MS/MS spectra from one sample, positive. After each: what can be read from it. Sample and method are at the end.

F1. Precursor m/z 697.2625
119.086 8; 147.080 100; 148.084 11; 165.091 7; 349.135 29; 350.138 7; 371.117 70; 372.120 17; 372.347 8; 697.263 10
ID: Best ion formula, uncertain: C44H43O4P2+. A better scan would help confirm this.

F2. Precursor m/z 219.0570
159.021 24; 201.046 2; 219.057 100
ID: Best ion formula, uncertain: C12H12O2P+.

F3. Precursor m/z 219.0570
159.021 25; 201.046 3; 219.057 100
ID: Best ion formula, uncertain: C12H12O2P+.

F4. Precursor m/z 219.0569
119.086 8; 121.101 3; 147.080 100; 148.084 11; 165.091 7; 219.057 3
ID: Best ion formula, uncertain: C12H12O2P+. A better scan would help confirm this.

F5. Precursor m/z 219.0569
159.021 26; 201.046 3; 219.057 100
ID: Best ion formula, uncertain: C12H12O2P+.

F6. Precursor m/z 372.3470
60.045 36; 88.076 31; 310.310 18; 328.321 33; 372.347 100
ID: Best ion formula, uncertain: C22H46NO3+.
Annotated peaks: 372.347: C22H46NO3+ (precursor); 328.321: C20H42NO2+; 310.310: C20H40NO+; 88.076: C4H10NO+; 60.045: C2H6NO+

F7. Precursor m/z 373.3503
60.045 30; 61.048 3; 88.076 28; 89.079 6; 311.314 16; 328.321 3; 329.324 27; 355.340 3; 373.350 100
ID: Best ion formula, uncertain: C22H46NO3+. The selected precursor is its M+1 isotope peak.

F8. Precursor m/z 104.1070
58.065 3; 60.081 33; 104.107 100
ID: The ion is C5H14NO+. Likely class: Organonitrogen compounds. May be an in-source fragment.
Annotated peaks: 104.107: C5H14NO+ (precursor); 60.081: C3H10N+; 58.065: C3H8N+

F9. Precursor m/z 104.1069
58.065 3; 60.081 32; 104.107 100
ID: The ion is C5H14NO+. Likely class: Organonitrogen compounds. May be an in-source fragment.
Annotated peaks: 104.107: C5H14NO+ (precursor); 60.081: C3H10N+; 58.065: C3H8N+

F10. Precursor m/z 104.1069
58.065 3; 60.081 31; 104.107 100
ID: The ion is C5H14NO+. Likely class: Organonitrogen compounds. May be an in-source fragment.
Annotated peaks: 104.107: C5H14NO+ (precursor); 60.081: C3H10N+; 58.065: C3H8N+

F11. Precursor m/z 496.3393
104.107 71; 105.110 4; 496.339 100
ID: The ion is C24H51NO7P+. Likely class: Glycerophospholipids. A better scan would help confirm this.
Annotated peaks: 496.339: C24H51NO7P+ (precursor); 104.107: C5H14NO+

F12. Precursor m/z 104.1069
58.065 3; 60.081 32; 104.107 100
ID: The ion is C5H14NO+. Likely class: Organonitrogen compounds. May be an in-source fragment.
Annotated peaks: 104.107: C5H14NO+ (precursor); 60.081: C3H10N+; 58.065: C3H8N+

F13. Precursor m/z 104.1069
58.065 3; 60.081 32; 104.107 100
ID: The ion is C5H14NO+. Likely class: Organonitrogen compounds. May be an in-source fragment.
Annotated peaks: 104.107: C5H14NO+ (precursor); 60.081: C3H10N+; 58.065: C3H8N+

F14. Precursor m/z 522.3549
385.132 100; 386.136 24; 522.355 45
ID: The ion is C26H53NO7P+. A better scan would help confirm this. Much of the strong signal is not assigned to this ion.

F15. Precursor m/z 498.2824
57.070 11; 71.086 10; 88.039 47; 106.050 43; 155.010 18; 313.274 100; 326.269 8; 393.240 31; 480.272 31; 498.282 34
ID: Tentatively the lipid LPS 16:0 (C22H44NO9P, [M+H]+).
Annotated peaks: 498.282: C22H45NO9P+ (precursor); 480.272: C22H43NO8P+; 393.240: C19H38O6P+; 326.269: C19H36NO3+; 313.274: C19H37O3+; 155.010: C3H8O5P+; 106.050: C3H8NO3+; 88.039: C3H6NO2+; 71.086: C5H11+; 57.070: C4H9+

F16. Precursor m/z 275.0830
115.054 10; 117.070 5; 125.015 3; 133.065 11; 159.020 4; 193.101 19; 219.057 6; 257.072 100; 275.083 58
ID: Precursor loses H2O to 257.072. Tentative formulas, best first: C16H16ClO2+ 0.80; C15H16O3P+ 0.18. Top candidate: [M+H]+ of C16H15ClO2. If C16H16ClO2+: fragment formulas: 257.072 C16H14ClO+, 219.057 C13H12ClO+, 193.101 C15H13+, 133.065 C9H9O+, 117.070 C9H9+, 115.054 C9H7+.

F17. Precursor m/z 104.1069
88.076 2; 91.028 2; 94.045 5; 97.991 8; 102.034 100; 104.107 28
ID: The ion is C5H14NO+. May be an in-source fragment. Much of the strong signal is not assigned to this ion.

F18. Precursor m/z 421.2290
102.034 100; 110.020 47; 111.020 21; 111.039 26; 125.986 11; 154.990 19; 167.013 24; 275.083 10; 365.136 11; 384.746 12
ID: The ion is C27H34O2P+. A better scan would help confirm this. Much of the strong signal is not assigned to this ion.

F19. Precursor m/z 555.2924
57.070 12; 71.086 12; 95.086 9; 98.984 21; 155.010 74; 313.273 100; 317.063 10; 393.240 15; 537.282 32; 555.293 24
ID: Probably LPI 16:0, C25H49O12P, as [M+H-H2O]+.
Annotated peaks: 555.293: C25H48O11P+ (precursor); 537.282: C25H46O10P+; 393.240: C19H38O6P+; 317.063: C9H18O10P+; 313.273: C19H37O3+; 155.010: C3H8O5P+; 98.984: H4O4P+; 95.086: C7H11+; 71.086: C5H11+; 57.070: C4H9+

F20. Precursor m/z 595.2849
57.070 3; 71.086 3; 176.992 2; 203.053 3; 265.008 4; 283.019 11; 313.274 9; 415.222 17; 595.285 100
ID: Probably LPI 16:0, C25H49O12P, as [M+Na]+.
Annotated peaks: 595.285: C25H49NaO12P+ (precursor); 415.222: C19H37NaO6P+; 313.274: C19H37O3+; 283.019: C6H13NaO9P+; 265.008: C6H11NaO8P+; 203.053: C6H12NaO6+; 176.992: C3H7NaO5P+; 71.086: C5H11+; 57.070: C4H9+

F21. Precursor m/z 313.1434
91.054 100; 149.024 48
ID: Likely Benzyl butyl phthalate, CCCCOC(=O)c1ccccc1C(=O)OCc1ccccc1 or a close isomer (C19H20O4, [M+H]+). Likely class: Benzene and substituted derivatives.
Structure candidates for C19H20O4 [M+H]+, most likely first: 86% Benzyl butyl phthalate, CCCCOC(=O)c1ccccc1C(=O)OCc1ccccc1; 14% not listed
Annotated peaks: 149.024: C8H5O3+; 91.054: C7H7+

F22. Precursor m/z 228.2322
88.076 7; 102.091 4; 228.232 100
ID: Likely Tetradecanamide, CCCCCCCCCCCCCC(N)=O or a close isomer (C14H29NO, [M+H]+). Likely class: Fatty Acyls.
Structure candidates for C14H29NO [M+H]+, most likely first: 78% Tetradecanamide, CCCCCCCCCCCCCC(N)=O; 22% not listed
Annotated peaks: 228.232: C14H30NO+ (precursor); 102.091: C5H12NO+; 88.076: C4H10NO+

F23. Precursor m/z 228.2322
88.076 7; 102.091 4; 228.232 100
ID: Likely Tetradecanamide, CCCCCCCCCCCCCC(N)=O or a close isomer (C14H29NO, [M+H]+). Likely class: Fatty Acyls.
Structure candidates for C14H29NO [M+H]+, most likely first: 78% Tetradecanamide, CCCCCCCCCCCCCC(N)=O; 22% not listed
Annotated peaks: 228.232: C14H30NO+ (precursor); 102.091: C5H12NO+; 88.076: C4H10NO+

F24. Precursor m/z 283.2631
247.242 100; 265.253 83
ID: C18H35O2+; most likely C18H34O2 as [M+H]+. No structure assigned. A better scan would help confirm this.
Annotated peaks: 265.253: C18H33O+; 247.242: C18H31+

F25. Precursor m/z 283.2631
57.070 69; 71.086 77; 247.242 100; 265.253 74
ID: C18H35O2+; most likely C18H34O2 as [M+H]+. No structure assigned.
Annotated peaks: 265.253: C18H33O+; 247.242: C18H31+; 71.086: C5H11+; 57.070: C4H9+

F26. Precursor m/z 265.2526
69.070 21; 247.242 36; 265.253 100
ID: The ion is C18H33O+. Another ion of the same compound would help confirm this.
Annotated peaks: 265.253: C18H33O+ (precursor); 247.242: C18H31+; 69.070: C5H9+

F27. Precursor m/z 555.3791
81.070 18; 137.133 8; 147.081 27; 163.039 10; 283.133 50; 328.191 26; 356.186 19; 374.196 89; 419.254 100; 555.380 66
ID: Tentative formulas, best first: C33H51N2O5+ 0.81. If C33H51N2O5+: fragment formulas: 419.254 C23H35N2O5+, 374.196 C21H28NO5+, 356.186 C21H26NO4+, 328.191 C20H26NO3+, 283.133 C18H19O3+, 163.039 C9H7O3+, 147.081 C10H11O+, 137.133 C10H17+, 81.070 C6H9+.

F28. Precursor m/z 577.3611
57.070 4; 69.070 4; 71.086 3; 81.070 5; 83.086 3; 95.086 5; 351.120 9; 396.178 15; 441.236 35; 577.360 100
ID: Tentative formulas, best first: C28H54N2O8P+ 0.77. Top candidate: [M+H]+ of C28H53N2O8P. If C28H54N2O8P+: assigned ions: 441.236 C18H38N2O8P+, 396.178 C16H31NO8P+, 351.120 C14H24O8P+, 95.086 C7H11+, 83.086 C6H11+, 81.070 C6H9+, 71.086 C5H11+, 69.070 C5H9+, 57.070 C4H9+.

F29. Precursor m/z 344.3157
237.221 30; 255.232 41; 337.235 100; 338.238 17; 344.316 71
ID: The ion is C20H42NO3+. A better scan would help confirm this. Much of the strong signal is not assigned to this ion.

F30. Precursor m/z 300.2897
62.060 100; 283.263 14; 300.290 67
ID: Palmitoylethanolamide, CCCCCCCCCCCCCCCC(=O)NCCO or a close isomer (C18H37NO2, [M+H]+). Likely class: Organonitrogen compounds.
Structure candidates for C18H37NO2 [M+H]+, most likely first: 90% Palmitoylethanolamide, CCCCCCCCCCCCCCCC(=O)NCCO; 10% not listed
Annotated peaks: 300.290: C18H38NO2+ (precursor); 283.263: C18H35O2+; 62.060: C2H8NO+
